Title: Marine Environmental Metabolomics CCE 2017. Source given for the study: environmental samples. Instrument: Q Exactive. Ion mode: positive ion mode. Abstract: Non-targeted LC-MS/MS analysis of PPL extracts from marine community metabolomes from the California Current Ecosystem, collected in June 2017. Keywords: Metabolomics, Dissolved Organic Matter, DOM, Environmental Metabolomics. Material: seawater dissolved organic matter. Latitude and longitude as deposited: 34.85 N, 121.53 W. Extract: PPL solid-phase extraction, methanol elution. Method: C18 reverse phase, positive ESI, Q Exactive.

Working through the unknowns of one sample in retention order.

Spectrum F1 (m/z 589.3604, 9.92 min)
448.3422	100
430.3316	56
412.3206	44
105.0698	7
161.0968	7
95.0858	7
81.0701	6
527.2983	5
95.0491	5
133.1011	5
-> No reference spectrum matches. Formula: undetermined. By mass alone: 105.0698 C8H9+, 95.0858 C7H11+, 81.0701 C6H9+.

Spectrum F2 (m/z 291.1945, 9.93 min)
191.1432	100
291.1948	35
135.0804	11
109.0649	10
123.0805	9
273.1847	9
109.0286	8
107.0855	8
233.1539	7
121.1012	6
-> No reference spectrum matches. Formula: undetermined. By mass alone: 135.0804 C9H11O+, 123.0805 C8H11O+, 109.0649 C7H9O+, 109.0286 C6H5O2+, 107.0855 C8H11+.

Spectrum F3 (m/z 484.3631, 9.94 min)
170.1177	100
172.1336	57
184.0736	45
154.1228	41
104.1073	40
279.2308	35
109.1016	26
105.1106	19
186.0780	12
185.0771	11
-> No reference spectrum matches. Formula: undetermined. By mass alone: 172.1336 C9H18NO2+, 170.1177 C9H16NO2+, 154.1228 C9H16NO+, 109.1016 C8H13+, 104.1073 C5H14NO+. Possible markers: 104.1073 (choline).

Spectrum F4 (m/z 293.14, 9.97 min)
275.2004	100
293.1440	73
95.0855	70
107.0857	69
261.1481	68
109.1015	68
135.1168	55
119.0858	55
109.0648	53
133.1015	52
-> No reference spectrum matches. Formula: undetermined. By mass alone: 135.1168 C10H15+, 119.0858 C9H11+, 109.1015 C8H13+, 109.0648 C7H9O+, 107.0857 C8H11+, 95.0855 C7H11+.

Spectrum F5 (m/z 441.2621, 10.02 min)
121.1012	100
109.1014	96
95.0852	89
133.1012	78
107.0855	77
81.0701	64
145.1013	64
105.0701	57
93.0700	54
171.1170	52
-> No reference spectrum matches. Formula: undetermined. By mass alone: 171.1170 C13H15+, 109.1014 C8H13+, 107.0855 C8H11+, 105.0701 C8H9+, 95.0852 C7H11+, 93.0700 C7H9+, 81.0701 C6H9+.

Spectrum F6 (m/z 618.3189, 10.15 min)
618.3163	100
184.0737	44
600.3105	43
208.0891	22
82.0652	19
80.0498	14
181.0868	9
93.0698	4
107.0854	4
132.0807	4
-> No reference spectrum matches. Formula: undetermined. By mass alone: 132.0807 C9H10N+, 107.0854 C8H11+, 93.0698 C7H9+, 82.0652 C5H8N+, 80.0498 C5H6N+.

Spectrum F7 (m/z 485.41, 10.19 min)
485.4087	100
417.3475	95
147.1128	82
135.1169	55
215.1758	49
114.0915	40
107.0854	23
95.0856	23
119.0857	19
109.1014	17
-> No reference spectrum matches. Formula: undetermined. By mass alone: 147.1128 C6H15N2O2+, 135.1169 C10H15+, 119.0857 C9H11+, 114.0915 C6H12NO+, 109.1014 C8H13+, 107.0854 C8H11+, 95.0856 C7H11+.

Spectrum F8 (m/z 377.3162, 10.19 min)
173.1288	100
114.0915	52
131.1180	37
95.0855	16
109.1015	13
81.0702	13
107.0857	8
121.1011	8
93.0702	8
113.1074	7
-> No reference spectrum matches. Formula: undetermined. By mass alone: 173.1288 C8H17N2O2+, 131.1180 C6H15N2O+, 114.0915 C6H12NO+, 113.1074 C6H13N2+, 109.1015 C8H13+, 107.0857 C8H11+, 95.0855 C7H11+, 93.0702 C7H9+, 81.0702 C6H9+.

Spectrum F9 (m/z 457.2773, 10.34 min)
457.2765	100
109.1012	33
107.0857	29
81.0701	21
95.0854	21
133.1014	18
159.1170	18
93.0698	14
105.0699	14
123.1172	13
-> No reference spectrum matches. Formula: undetermined. By mass alone: 159.1170 C12H15+, 123.1172 C9H15+, 109.1012 C8H13+, 107.0857 C8H11+, 105.0699 C8H9+, 95.0854 C7H11+, 93.0698 C7H9+, 81.0701 C6H9+.

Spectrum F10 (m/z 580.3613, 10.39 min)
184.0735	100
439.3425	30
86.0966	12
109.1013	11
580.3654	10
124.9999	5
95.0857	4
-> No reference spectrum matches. Formula: undetermined. By mass alone: 109.1013 C8H13+, 86.0966 C5H12N+.

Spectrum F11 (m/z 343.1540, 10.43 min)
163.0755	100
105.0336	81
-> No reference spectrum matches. Formula: undetermined.

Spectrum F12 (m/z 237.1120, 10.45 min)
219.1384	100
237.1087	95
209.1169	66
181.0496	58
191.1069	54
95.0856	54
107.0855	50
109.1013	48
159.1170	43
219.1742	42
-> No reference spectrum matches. Formula: undetermined. By mass alone: 159.1170 C12H15+, 109.1013 C8H13+, 107.0855 C8H11+, 95.0856 C7H11+.

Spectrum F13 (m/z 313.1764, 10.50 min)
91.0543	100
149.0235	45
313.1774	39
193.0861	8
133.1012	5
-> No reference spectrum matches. Formula: undetermined. By mass alone: 91.0543 C7H7+. Possible markers: 91.0543 (benzyl or tropylium).

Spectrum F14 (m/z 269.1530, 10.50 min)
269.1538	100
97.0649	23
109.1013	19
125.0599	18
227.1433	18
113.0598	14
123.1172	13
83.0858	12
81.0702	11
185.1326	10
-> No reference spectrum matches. Formula: undetermined. By mass alone: 125.0599 C7H9O2+, 123.1172 C9H15+, 113.0598 C6H9O2+, 109.1013 C8H13+, 97.0649 C6H9O+, 83.0858 C6H11+, 81.0702 C6H9+.

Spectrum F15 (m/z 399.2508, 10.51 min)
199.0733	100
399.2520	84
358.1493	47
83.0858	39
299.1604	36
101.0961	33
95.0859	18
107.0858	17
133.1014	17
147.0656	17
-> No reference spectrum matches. Formula: undetermined. By mass alone: 147.0656 C6H11O4+, 107.0858 C8H11+, 101.0961 C6H13O+, 95.0859 C7H11+, 83.0858 C6H11+.

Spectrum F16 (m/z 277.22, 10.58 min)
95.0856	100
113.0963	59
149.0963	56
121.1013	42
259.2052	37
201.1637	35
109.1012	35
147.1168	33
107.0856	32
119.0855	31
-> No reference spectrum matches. Formula: undetermined.

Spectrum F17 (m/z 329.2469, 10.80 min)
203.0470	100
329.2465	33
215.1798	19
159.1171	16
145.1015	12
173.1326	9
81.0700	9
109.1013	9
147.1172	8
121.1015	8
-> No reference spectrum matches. Formula: undetermined. By mass alone: 173.1326 C13H17+, 159.1171 C12H15+, 147.1172 C11H15+, 109.1013 C8H13+, 81.0700 C6H9+.
